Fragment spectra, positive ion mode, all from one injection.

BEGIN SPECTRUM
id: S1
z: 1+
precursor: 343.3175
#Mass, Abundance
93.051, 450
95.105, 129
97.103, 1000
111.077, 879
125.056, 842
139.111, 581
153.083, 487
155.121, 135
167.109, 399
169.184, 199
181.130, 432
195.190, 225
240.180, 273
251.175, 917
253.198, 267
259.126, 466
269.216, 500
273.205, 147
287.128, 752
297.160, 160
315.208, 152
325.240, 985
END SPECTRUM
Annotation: Ion formula probably C21H43O3+. Some main peaks are unassigned, so the spectrum may be mixed. Observed at 1501 s.

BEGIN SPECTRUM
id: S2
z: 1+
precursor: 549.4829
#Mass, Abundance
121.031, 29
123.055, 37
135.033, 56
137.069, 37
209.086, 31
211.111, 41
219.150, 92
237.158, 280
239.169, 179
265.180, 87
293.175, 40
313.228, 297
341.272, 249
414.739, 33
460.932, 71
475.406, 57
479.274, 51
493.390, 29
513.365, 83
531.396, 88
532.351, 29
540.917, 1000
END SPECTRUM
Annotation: Ion formula C35H65O4+; adduct and structure open. This scan alone may not settle the call. Some main peaks are unassigned, so the spectrum may be mixed. Observed at 1479 s.

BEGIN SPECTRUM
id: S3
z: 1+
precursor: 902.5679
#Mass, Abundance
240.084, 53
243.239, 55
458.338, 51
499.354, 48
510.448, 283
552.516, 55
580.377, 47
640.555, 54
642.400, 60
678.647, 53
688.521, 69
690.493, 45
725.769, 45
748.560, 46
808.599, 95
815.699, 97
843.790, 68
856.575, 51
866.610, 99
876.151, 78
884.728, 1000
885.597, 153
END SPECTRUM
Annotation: Fragment formulas: 688.521 C38H75NO7P+, 510.448 C31H60NO4+, 458.338 C32H44NO+, 240.084 C11H14NO5+. Ion formula probably C47H85NO13P+. Some main peaks are unassigned, so the spectrum may be mixed. Observed at 1505 s.

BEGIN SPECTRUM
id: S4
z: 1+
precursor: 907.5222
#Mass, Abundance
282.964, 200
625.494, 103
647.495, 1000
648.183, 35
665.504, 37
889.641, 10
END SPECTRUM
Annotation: Ion C47H81NaO13P+, likely [M+Na]+ of C47H81O13P; structure open. This scan alone may not settle the call. (p = 0.74). Observed at 1471 s.

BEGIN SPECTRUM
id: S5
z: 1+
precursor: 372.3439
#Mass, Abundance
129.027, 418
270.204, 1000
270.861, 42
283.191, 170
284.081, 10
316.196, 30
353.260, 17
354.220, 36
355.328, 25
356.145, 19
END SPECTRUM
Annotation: Ion formula probably C22H46NO3+. This scan alone may not settle the call. Some main peaks are unassigned, so the spectrum may be mixed. Observed at 1480 s.

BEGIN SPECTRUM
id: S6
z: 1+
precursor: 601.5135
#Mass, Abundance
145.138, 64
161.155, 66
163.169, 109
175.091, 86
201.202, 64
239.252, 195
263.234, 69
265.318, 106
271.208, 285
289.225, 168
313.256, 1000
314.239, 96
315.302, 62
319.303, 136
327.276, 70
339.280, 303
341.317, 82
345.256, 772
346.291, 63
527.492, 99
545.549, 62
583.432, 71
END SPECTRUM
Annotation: Ion formula probably C39H69O4+. Observed at 1515 s.

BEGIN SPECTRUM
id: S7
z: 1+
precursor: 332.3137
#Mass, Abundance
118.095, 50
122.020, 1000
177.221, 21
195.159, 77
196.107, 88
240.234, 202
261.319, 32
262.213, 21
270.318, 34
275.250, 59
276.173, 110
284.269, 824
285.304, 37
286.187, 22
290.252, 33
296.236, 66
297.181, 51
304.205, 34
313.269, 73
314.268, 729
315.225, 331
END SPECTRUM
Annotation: Ion formula probably C19H42NO3+. This scan alone may not settle the call. Observed at 1487 s.

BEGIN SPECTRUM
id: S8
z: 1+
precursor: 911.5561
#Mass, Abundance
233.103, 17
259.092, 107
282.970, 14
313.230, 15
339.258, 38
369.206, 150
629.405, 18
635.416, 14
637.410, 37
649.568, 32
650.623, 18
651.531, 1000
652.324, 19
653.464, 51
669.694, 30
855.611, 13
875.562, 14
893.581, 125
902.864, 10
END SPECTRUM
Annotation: Probably PI 40:6, C49H83O13P, as [M+H]+. (p = 0.80). Observed at 1481 s.

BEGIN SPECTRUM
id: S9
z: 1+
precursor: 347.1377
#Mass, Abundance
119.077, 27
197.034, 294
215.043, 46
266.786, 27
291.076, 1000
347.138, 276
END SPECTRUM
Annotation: Losses from the precursor: C4H8 to 291.076. Candidate ion formulas, none certain: C19H24O4P+, score 0.57; C18H20FN2O4+, score 0.11. Top candidate: [M+H]+ of C19H23O4P. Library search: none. Observed at 1512 s.

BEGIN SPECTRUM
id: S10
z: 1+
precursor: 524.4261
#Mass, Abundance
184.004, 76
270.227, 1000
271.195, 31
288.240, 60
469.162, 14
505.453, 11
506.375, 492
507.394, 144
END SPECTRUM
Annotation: Ion formula probably C31H58NO5+. This scan alone may not settle the call. Some main peaks are unassigned, so the spectrum may be mixed. Observed at 1476 s.

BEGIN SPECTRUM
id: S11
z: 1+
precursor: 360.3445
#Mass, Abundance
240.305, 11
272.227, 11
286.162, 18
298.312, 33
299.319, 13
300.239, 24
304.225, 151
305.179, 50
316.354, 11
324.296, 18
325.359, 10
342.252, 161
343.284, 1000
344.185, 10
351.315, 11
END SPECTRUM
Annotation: Ion formula probably C21H46NO3+. Some main peaks are unassigned, so the spectrum may be mixed. Observed at 1507 s.

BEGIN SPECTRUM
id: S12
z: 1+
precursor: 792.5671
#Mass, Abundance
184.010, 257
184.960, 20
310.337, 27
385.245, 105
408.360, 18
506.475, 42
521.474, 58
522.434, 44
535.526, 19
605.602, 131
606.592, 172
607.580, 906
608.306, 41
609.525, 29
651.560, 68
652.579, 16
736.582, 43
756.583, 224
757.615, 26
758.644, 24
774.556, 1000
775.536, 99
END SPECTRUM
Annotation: Losses from the precursor: H2O to 774.556. Ion C42H83NO10P+, likely [M+H]+ of C42H82NO10P; structure open. Likely class: Glycerophospholipids. This scan alone may not settle the call. (p = 0.73). Observed at 1510 s.

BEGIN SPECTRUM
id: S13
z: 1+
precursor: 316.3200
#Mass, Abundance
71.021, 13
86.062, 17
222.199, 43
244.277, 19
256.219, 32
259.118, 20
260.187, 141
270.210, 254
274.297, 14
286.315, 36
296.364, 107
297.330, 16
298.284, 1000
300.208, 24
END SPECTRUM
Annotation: Ion formula probably C19H42NO2+. This scan alone may not settle the call. (p = 0.55). Observed at 1496 s.

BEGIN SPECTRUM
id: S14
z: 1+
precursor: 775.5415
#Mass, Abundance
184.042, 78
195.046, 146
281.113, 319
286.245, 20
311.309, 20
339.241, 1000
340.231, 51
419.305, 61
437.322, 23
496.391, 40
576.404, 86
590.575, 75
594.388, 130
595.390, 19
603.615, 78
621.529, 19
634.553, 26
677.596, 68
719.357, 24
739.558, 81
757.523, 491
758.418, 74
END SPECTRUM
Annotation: Ion C42H80O10P+, likely [M+H]+ of C42H79O10P; structure open. Likely class: Glycerophospholipids. This scan alone may not settle the call. (p = 0.79). Observed at 1520 s.

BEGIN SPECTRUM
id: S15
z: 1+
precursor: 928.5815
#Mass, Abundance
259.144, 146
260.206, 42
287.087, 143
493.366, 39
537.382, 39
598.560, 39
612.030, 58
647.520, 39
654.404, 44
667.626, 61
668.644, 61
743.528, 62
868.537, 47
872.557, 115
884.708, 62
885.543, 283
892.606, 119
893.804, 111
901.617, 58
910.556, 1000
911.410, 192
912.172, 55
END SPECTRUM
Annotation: Ion formula probably C49H87NO13P+. This scan alone may not settle the call. Observed at 1476 s.

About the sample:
Species: Homo sapiens
MS platform: LTQ Orbitrap Velos
Study design: Lipidomics of human 2B4 cells mock-infected or infected with icSARS-CoV or the icSARS-CoV delta ORF6 mutant at MOI 5. Cells were harvested over a time course from 0 to 72 h post-infection, with replicates per group.
Preparation in this study: Lipids extracted from infected cells; LC-MS on LTQ Orbitrap Velos in positive ionization mode.
Sample: strain: 2B4; material: cells; treatment: mock infection; dose: MOI 5; time: 72 h post-infection; method: lipidomics, positive ionization, LTQ Orbitrap Velos
Project: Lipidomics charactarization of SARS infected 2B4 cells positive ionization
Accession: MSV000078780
